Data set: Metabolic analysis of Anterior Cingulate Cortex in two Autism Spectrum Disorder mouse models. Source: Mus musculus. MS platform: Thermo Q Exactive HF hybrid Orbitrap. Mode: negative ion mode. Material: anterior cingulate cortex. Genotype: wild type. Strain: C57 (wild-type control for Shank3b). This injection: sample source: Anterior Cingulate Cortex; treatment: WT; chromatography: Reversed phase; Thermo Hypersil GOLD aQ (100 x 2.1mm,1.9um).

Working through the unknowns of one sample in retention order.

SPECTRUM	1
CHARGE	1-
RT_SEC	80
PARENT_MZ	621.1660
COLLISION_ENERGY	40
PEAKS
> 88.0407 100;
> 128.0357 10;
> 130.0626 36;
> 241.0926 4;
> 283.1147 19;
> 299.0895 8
No annotation.

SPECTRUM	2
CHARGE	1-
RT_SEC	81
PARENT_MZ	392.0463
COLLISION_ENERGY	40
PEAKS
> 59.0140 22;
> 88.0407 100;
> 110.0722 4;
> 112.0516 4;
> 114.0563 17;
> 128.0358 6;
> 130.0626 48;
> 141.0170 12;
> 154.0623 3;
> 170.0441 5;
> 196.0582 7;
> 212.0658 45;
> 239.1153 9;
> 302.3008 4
Unknown.

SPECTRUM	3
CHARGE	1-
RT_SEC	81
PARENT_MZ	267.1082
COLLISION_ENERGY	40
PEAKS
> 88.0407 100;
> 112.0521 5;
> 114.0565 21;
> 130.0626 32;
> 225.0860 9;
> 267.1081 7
Unknown.

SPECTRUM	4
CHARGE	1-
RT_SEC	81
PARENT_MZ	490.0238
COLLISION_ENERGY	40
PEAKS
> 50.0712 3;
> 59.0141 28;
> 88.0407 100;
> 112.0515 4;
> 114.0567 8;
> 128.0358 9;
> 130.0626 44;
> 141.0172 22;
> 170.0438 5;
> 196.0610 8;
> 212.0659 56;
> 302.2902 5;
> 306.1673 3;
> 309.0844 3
Unknown.

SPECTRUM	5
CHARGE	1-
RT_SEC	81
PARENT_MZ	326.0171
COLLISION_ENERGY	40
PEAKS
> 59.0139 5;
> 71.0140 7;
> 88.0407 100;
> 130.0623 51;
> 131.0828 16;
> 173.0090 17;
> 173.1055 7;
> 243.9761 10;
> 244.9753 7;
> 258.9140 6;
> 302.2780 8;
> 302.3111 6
No confident match or formula.

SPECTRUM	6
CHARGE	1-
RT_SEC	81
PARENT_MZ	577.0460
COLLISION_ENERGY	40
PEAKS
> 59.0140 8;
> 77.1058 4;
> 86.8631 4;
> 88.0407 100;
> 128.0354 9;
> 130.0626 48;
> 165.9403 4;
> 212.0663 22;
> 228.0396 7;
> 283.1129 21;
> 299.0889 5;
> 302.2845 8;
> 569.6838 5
No annotation.

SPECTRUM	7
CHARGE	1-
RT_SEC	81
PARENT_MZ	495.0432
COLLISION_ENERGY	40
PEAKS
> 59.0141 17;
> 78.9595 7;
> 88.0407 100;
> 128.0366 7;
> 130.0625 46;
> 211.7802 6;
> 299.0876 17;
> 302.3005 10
Not annotated.

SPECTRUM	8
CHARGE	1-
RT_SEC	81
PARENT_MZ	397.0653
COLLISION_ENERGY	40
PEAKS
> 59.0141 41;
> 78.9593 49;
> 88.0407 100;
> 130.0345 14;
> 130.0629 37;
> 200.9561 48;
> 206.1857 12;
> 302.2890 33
Not annotated.
